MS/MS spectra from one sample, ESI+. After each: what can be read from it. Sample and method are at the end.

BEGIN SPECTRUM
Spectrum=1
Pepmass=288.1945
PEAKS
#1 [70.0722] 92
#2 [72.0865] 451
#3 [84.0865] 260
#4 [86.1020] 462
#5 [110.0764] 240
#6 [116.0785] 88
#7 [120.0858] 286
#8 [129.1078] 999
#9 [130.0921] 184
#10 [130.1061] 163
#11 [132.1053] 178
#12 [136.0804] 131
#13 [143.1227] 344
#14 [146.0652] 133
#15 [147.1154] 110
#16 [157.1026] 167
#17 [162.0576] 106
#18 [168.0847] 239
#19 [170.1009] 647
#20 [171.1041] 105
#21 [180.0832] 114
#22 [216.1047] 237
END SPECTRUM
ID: Likely formula C13H25N3O4 ([M+H]+, ion C13H26N3O4+). Some main peaks are unassigned, so the spectrum may be mixed. RT = 3.0 min

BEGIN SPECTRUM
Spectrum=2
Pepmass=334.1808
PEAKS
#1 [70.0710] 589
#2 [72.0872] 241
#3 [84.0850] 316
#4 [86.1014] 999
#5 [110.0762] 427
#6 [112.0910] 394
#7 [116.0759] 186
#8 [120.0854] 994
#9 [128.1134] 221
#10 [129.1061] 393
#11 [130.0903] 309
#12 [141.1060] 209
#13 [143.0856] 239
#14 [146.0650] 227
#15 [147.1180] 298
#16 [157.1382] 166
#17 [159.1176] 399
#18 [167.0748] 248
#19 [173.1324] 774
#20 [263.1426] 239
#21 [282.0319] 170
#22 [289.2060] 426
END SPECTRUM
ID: No formula scored well. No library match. RT = 3.1 min

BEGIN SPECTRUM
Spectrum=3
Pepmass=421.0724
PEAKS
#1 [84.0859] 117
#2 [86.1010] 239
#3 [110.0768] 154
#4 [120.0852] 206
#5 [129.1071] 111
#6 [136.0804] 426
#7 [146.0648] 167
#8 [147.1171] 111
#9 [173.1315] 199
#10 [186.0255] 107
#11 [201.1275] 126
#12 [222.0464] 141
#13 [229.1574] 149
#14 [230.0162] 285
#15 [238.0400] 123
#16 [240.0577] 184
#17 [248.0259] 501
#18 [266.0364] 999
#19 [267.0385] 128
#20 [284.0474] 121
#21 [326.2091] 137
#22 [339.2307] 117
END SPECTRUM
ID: Ranked ion formulas (unconfirmed): C18H17N2O8S+ (score 0.13, explains 66%). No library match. RT = 3.2 min

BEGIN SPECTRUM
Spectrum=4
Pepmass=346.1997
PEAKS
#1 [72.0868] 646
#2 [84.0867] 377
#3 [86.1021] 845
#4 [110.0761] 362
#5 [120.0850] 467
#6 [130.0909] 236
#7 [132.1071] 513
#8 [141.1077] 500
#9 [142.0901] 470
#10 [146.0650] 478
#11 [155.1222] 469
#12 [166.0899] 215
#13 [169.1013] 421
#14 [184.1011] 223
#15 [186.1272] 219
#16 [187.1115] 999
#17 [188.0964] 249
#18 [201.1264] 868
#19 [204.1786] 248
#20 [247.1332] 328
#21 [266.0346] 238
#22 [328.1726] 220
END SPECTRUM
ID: Tentative composition C15H28N3O6+. This scan alone may not settle the call. Some main peaks are unassigned, so the spectrum may be mixed. RT = 3.1 min

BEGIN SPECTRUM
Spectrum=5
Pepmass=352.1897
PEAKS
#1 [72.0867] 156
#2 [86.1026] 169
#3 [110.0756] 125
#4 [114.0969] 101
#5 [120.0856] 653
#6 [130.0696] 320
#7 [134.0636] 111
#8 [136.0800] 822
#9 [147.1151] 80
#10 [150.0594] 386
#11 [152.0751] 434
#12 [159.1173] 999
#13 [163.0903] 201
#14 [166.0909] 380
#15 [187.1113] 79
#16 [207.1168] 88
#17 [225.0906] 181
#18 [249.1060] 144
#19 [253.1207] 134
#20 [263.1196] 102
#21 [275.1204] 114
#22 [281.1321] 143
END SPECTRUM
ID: Ion formula C17H26N3O5+; adduct and structure open. This scan alone may not settle the call. Some main peaks are unassigned, so the spectrum may be mixed. RT = 3.2 min

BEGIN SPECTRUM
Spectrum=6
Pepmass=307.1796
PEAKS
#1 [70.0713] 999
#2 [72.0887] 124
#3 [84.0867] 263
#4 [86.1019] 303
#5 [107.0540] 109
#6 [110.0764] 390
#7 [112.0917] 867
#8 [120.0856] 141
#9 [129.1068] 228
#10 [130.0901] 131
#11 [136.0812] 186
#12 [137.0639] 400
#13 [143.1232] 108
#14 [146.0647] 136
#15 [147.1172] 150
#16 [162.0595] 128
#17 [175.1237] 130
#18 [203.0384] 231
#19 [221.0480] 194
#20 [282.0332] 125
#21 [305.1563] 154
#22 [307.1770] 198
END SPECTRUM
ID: No formula scored well. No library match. RT = 3.0 min

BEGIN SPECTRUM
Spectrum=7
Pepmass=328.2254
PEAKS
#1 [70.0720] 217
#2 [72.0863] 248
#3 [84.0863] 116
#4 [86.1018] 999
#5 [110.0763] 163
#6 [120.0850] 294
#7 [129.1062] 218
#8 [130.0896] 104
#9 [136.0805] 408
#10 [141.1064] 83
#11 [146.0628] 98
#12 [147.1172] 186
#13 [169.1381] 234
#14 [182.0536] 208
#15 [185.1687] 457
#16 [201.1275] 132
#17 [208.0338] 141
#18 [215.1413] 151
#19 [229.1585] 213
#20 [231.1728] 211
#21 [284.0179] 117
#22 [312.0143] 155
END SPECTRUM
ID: Tentative composition C16H30N3O4+. This scan alone may not settle the call. Some main peaks are unassigned, so the spectrum may be mixed. RT = 3.2 min

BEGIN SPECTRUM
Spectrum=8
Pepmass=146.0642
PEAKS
#1 [91.0592] 176 = C4H11S+
#2 [105.0495] 86
#3 [117.0618] 99
#4 [118.0696] 62 = C5H12NS+
#5 [128.0539] 999 = C6H10NS+
#6 [129.0511] 313
#7 [130.0461] 50
#8 [146.0643] 336 = C6H12NOS+ (precursor)
END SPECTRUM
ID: Likely formula C6H11NOS ([M+H]+, ion C6H12NOS+). This scan alone may not settle the call. Estimated probability 0.82. RT = 3.1 min

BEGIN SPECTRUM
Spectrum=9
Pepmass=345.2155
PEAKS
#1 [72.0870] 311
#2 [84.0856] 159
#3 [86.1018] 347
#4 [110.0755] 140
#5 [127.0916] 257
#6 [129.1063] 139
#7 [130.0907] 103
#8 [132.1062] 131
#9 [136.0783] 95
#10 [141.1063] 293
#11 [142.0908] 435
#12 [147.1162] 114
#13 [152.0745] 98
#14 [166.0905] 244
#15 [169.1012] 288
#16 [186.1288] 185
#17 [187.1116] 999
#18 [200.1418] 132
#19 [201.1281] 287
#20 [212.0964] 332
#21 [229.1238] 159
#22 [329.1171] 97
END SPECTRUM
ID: Likely formula C15H28N4O5 ([M+H]+, ion C15H29N4O5+). Some main peaks are unassigned, so the spectrum may be mixed. RT = 3.0 min

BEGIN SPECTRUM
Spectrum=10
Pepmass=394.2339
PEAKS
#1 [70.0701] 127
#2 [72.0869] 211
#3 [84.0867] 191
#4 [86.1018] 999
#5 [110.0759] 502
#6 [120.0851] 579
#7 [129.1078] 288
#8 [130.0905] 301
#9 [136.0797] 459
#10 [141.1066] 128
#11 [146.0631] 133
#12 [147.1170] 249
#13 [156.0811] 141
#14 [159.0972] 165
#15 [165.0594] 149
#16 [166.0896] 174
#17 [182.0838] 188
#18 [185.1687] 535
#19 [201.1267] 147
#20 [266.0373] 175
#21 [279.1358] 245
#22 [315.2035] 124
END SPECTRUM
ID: Tentative composition C20H32N3O5+. This scan alone may not settle the call. Some main peaks are unassigned, so the spectrum may be mixed. RT = 3.2 min

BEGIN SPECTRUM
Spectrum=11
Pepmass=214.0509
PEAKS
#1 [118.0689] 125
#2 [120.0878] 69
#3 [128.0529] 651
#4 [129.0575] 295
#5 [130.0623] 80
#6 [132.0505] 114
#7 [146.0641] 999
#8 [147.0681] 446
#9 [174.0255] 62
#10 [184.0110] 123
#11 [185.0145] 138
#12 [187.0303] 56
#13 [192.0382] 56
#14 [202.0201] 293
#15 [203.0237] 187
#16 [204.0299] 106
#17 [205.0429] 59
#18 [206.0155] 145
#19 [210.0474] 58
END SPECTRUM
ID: Ion formula C7H13NNaO3S+; adduct and structure open. This ion alone may not settle the call. RT = 3.1 min

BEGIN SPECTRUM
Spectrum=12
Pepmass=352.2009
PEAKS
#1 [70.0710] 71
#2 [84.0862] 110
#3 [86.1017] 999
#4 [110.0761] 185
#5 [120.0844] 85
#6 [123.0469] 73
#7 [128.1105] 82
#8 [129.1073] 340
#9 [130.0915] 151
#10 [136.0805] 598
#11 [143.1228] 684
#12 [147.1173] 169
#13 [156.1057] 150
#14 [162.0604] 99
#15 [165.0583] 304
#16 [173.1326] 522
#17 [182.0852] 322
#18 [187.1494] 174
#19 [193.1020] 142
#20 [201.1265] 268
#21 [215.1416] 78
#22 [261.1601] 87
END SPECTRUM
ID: No formula scored well. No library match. RT = 2.9 min

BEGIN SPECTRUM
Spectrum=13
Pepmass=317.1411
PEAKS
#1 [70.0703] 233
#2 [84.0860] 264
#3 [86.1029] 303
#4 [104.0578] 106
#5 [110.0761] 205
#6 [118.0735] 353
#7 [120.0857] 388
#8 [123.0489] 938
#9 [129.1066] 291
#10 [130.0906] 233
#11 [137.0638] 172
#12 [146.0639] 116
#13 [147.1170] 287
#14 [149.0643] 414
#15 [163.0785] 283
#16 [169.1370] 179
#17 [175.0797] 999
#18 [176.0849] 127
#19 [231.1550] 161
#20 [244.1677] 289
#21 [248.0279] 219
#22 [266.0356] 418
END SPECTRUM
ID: Tentative composition C18H21O5+. This scan alone may not settle the call. Some main peaks are unassigned, so the spectrum may be mixed. RT = 3.2 min

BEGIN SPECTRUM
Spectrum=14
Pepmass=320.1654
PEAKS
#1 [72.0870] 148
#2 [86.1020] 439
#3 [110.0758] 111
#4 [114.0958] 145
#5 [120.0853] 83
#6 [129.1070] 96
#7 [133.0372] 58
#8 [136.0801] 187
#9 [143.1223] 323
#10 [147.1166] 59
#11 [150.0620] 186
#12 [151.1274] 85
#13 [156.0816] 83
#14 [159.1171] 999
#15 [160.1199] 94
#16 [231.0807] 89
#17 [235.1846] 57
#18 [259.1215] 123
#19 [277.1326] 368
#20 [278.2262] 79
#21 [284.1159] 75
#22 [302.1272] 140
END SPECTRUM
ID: Ion formula C13H26N3O4S+; adduct and structure open. This scan alone may not settle the call. RT = 2.9 min

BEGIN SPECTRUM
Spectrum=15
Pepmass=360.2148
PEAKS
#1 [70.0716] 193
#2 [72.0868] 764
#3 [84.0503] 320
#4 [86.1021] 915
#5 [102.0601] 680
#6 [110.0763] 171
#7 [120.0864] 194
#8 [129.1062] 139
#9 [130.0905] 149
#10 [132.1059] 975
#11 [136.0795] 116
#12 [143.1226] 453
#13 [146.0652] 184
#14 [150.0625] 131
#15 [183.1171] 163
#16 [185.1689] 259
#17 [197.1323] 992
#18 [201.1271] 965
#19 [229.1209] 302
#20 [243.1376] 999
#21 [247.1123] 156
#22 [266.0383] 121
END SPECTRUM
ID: Likely formula C16H29N3O6 ([M+H]+, ion C16H30N3O6+). Some main peaks are unassigned, so the spectrum may be mixed. RT = 3.1 min

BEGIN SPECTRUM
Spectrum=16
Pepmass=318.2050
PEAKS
#1 [72.0871] 166
#2 [86.1020] 230
#3 [102.0963] 59
#4 [114.0962] 170
#5 [159.1172] 999 = C12H15+
#6 [160.1214] 66
#7 [173.1326] 77 = C13H17+
#8 [277.1335] 138
#9 [282.0317] 44
END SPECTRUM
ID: Likely formula C14H27N3O5 ([M+H]+, ion C14H28N3O5+). This scan alone may not settle the call. Estimated probability 0.84. RT = 3.0 min.
Chance of each structure for C14H27N3O5 [M+H]+: 11% Ser-Val-Leu, CC(C)CC(NC(=O)C(NC(=O)C(N)CO)C(C)C)C(=O)O | 6% Ser-Val-Ile, CCC(C)C(NC(=O)C(NC(=O)C(N)CO)C(C)C)C(=O)O | 83% other

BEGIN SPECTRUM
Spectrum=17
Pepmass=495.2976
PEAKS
#1 [84.0863] 16
#2 [100.0804] 28
#3 [112.1168] 49
#4 [129.1432] 37
#5 [155.1219] 76
#6 [213.0944] 15
#7 [225.0945] 54
#8 [229.2063] 24
#9 [253.0892] 21 = C16H13O3+
#10 [271.1005] 22 = C17H11N4+
#11 [324.1620] 18 = C20H22NO3+
#12 [350.1771] 37 = C22H24NO3+
#13 [368.1902] 16
#14 [421.2143] 82 = C25H29N2O4+
#15 [422.2176] 25
#16 [452.2561] 78 = C26H34N3O4+
#17 [453.2605] 26
#18 [466.2718] 272 = C27H36N3O4+
#19 [467.2747] 92
#20 [478.2714] 98 = C28H36N3O4+
#21 [479.2752] 38
#22 [495.2986] 999 = C28H39N4O4+ (precursor)
END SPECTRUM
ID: Likely formula C28H38N4O4 ([M+H]+, ion C28H39N4O4+). Class: Macrolactams. Estimated probability 0.77. RT = 3.2 min.
Chance of each structure for C28H38N4O4 [M+H]+: 17% O=C1CC2NCCCNCCCCN(CCCN1)C(=O)CCc1ccc(O)c(c1)Oc1ccc2cc1 (in silico) | 83% other

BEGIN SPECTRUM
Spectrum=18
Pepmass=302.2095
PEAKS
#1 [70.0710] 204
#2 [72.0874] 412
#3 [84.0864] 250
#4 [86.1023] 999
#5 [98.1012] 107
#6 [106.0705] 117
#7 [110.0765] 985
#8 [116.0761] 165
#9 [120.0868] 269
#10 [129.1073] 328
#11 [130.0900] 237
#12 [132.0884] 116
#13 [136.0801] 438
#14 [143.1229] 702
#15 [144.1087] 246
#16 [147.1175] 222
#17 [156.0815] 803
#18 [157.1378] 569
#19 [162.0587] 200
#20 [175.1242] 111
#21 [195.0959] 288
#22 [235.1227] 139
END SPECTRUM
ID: Tentative composition C14H28N3O4+. Some main peaks are unassigned, so the spectrum may be mixed. RT = 2.9 min

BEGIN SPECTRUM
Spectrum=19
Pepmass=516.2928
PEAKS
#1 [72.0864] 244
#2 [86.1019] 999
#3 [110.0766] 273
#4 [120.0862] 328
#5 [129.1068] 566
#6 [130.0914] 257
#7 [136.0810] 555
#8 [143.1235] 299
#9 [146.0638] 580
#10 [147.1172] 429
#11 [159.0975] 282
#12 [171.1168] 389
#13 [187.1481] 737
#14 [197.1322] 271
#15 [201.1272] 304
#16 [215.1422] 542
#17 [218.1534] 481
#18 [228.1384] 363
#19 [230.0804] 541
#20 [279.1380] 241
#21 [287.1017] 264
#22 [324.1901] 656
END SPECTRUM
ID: No formula scored well. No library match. RT = 3.1 min

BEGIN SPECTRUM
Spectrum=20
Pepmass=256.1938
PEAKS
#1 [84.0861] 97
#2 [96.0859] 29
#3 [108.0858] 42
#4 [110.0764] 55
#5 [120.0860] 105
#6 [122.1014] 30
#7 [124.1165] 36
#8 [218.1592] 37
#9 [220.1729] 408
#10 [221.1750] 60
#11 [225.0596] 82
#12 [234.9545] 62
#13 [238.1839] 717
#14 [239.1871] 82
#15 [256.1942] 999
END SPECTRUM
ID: Tentative composition C14H26NO3+. This scan alone may not settle the call. RT = 3.0 min

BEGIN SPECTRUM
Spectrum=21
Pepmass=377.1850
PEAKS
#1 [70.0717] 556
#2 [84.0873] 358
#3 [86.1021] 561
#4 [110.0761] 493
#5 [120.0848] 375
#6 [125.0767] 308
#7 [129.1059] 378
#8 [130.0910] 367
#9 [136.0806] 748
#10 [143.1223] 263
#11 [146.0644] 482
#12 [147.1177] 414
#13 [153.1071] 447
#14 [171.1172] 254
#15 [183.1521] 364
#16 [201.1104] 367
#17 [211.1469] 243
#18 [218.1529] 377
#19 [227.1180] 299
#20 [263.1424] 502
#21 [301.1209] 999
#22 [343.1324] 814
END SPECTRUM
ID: Tentative composition C18H25N4O5+. This scan alone may not settle the call. Some main peaks are unassigned, so the spectrum may be mixed. RT = 3.0 min

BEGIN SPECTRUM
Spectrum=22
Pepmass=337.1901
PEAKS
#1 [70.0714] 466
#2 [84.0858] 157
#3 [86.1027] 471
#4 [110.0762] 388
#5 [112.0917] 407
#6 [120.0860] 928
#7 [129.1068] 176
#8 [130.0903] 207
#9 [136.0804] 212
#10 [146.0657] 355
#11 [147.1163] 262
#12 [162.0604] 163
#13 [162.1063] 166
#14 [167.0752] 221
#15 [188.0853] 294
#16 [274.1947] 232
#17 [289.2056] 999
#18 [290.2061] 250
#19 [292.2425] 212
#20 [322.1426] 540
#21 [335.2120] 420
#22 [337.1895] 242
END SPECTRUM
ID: Probably not a sample metabolite as such: calcium adduct ion, CaC18H33OS+. Estimated probability 0.52. RT = 3.1 min

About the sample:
Organism: Mus musculus
MS platform: impact
Preparation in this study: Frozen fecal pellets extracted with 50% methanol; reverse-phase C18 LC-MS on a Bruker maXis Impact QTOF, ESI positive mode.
Material: feces
Infection phase: post
Treatment: uninfected control
Time: day 49 post-infection
Health: healthy
Latitude and longitude as deposited: 32.84 N, 117.26 W
Method: LC-MS C18 positive ESI, maXis Impact
Extract: 50% methanol
